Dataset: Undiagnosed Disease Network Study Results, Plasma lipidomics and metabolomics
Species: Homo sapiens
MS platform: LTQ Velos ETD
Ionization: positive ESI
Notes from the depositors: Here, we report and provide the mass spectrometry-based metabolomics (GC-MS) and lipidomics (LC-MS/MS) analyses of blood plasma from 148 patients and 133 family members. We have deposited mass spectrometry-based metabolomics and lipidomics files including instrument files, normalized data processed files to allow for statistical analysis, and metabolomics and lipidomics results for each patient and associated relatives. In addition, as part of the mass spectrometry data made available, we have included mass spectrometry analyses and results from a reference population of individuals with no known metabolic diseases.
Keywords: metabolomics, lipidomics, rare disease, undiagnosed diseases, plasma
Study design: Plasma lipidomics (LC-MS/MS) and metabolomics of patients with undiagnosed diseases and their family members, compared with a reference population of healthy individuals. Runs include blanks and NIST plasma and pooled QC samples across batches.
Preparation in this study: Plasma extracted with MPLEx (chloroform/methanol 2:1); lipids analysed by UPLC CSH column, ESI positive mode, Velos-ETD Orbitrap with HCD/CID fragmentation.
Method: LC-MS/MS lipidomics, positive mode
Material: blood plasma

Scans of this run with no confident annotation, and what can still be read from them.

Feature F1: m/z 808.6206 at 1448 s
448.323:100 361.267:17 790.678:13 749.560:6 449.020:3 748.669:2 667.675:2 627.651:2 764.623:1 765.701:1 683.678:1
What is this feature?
Composition C47H87NO7P+; not identified further. A better scan would help confirm this.

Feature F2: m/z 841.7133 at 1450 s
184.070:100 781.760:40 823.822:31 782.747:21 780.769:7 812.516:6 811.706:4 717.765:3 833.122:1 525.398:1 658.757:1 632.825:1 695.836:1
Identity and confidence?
Composition C49H98N2O6P+; not identified further. A better scan would help confirm this.

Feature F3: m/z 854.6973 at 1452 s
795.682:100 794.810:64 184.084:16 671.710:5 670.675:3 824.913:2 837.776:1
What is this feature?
Ion C50H97NO7P+, likely [M+H]+ of C50H96NO7P; structure open. A better scan would help confirm this.

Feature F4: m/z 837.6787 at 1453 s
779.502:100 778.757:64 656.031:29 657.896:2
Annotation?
Composition C47H95N2NaO6P+; not identified further. A better scan would help confirm this. Some main peaks are unassigned, so the spectrum may be mixed.

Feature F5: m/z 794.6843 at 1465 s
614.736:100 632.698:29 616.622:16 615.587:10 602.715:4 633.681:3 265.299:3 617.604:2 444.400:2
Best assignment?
Composition C48H92NO7+; not identified further. A better scan would help confirm this. Some main peaks are unassigned, so the spectrum may be mixed.

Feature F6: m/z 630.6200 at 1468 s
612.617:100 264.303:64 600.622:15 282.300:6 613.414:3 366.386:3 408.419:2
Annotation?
Ion formula probably C42H80NO2+. A better scan would help confirm this.

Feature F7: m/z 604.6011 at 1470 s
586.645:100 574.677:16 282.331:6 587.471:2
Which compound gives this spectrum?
Composition C40H78NO2+; not identified further. A better scan would help confirm this. Some main peaks are unassigned, so the spectrum may be mixed.

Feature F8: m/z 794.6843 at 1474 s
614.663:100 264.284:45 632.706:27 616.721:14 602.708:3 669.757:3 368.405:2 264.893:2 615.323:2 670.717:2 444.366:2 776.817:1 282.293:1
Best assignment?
Ion formula probably C48H92NO7+. A better scan would help confirm this.
